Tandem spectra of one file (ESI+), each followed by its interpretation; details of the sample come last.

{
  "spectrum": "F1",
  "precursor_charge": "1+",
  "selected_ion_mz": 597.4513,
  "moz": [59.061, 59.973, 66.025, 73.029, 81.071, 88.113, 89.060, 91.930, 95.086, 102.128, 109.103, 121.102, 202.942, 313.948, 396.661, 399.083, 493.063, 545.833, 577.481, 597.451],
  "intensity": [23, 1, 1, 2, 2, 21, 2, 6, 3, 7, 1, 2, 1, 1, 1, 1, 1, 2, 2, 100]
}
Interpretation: Ion formula probably C36H62NaO5+. This ion alone may not settle the call. Retention time: 505 s.

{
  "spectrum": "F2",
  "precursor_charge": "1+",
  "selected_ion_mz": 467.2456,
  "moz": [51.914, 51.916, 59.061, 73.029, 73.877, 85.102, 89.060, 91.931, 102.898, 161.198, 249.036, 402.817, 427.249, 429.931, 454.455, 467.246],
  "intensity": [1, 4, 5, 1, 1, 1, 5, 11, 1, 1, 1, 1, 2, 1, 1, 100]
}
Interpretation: Fragments with one fitting formula: 89.060 C4H9O2+, 85.102 C6H13+, 73.029 C3H5O2+, 59.061 C2H7N2+. Retention time: 472 s.

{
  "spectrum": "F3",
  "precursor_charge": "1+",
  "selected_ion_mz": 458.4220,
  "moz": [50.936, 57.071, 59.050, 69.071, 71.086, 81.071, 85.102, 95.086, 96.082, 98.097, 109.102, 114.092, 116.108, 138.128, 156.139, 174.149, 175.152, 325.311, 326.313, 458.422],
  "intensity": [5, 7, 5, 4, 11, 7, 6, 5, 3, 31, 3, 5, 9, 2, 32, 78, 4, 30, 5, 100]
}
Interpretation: Likely formula C27H55NO4 ([M+H]+, ion C27H56NO4+). Confidence 0.89. Retention time: 483 s.
Assigned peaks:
- m/z 458.422 C27H56NO4+ precursor
- m/z 325.311 C21H41O2+
- m/z 174.149 C9H20NO2+
- m/z 156.139 C9H18NO+
- m/z 116.108 C6H14NO+
- m/z 114.092 C6H12NO+
- m/z 98.097 C6H12N+
- m/z 96.082 C6H10N+
- m/z 95.086 C7H11+
- m/z 85.102 C6H13+
- m/z 81.071 C6H9+
- m/z 71.086 C5H11+
- m/z 69.071 C5H9+
- m/z 59.050 C3H7O+
- m/z 57.071 C4H9+
Chance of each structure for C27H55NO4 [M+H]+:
- CCCCCCCCCCCCCCCCCC(=O)OC(C)CN(CC(C)O)CC(C)O (in silico): 0.10
- other: 0.90

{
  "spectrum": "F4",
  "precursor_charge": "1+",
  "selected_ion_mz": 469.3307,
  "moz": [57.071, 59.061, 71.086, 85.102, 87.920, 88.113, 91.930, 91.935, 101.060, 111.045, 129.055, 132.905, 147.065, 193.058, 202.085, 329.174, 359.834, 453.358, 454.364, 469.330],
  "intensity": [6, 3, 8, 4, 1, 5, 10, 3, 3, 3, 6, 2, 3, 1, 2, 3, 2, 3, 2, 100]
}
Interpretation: Ion formula probably C28H46NaO4+. This ion alone may not settle the call. Confidence 0.82. Retention time: 494 s.
Assigned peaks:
- m/z 469.330 C28H46NaO4+ precursor
- m/z 329.174 C18H26NaO4+
- m/z 147.065 C6H11O4+
- m/z 129.055 C6H9O3+
- m/z 111.045 C6H7O2+
- m/z 101.060 C5H9O2+
- m/z 85.102 C6H13+
- m/z 71.086 C5H11+
- m/z 57.071 C4H9+

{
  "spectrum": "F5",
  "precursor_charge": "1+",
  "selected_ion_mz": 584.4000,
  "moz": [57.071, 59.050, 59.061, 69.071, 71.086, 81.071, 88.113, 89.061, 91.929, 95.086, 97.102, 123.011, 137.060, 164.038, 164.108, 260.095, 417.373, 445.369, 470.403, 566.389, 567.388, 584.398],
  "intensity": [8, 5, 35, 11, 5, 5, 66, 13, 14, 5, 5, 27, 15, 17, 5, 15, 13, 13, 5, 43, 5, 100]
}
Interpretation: Neutral losses: H2O to 566.389. Fragments with one fitting formula: 97.102 C7H13+, 95.086 C7H11+, 89.061 C4H9O2+, 88.113 C5H14N+, 81.071 C6H9+, 71.086 C5H11+, 69.071 C5H9+, 59.061 C2H7N2+, 59.050 C3H7O+, 57.071 C4H9+. Tentative formulas, best first: C34H55N3O3P+ (92% of fragment height). Retention time: 509 s.

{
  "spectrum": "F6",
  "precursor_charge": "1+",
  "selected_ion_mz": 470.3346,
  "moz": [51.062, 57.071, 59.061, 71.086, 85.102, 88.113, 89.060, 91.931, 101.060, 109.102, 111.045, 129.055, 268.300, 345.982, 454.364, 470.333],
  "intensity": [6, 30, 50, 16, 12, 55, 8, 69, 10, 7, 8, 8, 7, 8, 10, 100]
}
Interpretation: Ion formula probably C22H48NO9+. This ion alone may not settle the call. Confidence 0.57. Retention time: 489 s.
Assigned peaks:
- m/z 470.333 C22H48NO9+ precursor
- m/z 268.300 C18H38N+
- m/z 129.055 C6H9O3+
- m/z 111.045 C6H7O2+
- m/z 109.102 C8H13+
- m/z 101.060 C5H9O2+
- m/z 89.060 C4H9O2+
- m/z 88.113 C5H14N+
- m/z 85.102 C6H13+
- m/z 71.086 C5H11+
- m/z 57.071 C4H9+

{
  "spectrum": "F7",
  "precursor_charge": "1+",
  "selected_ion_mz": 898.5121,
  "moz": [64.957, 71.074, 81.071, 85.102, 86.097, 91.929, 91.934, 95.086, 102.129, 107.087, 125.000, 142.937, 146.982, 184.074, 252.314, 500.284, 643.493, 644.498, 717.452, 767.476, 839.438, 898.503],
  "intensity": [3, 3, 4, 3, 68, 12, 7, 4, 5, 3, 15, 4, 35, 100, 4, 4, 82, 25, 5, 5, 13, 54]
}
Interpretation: Neutral losses: C3H9N to 839.438. Fragments with one fitting formula: 86.097 C5H12N+. Retention time: 506 s.

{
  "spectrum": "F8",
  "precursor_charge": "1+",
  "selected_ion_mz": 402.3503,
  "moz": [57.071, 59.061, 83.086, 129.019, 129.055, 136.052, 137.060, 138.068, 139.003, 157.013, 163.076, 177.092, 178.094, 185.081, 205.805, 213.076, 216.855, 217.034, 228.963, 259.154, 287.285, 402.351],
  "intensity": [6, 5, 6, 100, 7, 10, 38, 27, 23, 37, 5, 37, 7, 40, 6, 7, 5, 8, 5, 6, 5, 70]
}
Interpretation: Fragments with one fitting formula: 83.086 C6H11+, 59.061 C2H7N2+, 57.071 C4H9+. Retention time: 471 s.

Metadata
Source: Homo sapiens
Instrument: Q-Exactive
Study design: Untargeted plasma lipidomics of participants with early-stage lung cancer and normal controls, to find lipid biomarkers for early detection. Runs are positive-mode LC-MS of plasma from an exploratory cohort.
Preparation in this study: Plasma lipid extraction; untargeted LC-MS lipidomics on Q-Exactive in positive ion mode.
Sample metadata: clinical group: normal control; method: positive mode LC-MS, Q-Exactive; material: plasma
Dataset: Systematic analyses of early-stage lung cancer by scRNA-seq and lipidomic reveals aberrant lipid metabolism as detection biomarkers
